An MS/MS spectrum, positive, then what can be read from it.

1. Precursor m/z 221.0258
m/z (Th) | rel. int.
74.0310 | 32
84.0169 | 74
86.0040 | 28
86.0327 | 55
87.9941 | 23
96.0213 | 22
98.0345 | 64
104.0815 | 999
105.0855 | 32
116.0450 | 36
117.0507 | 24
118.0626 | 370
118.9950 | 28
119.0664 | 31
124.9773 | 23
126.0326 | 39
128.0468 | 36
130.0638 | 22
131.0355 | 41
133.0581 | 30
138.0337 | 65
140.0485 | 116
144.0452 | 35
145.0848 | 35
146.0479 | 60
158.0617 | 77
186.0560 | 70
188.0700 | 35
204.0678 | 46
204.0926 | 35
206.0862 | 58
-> Fragments with one fitting formula: 98.0345 C3H4N3O+. tR 19 s.

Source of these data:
Species: Scutiger ellisii
Mass spectrometer: impact HD
Extract: methanol
Setting: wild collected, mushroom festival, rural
Material: mushroom fruiting body tissue
Study: Mount Pisgah Mushrooms 2019 Samples
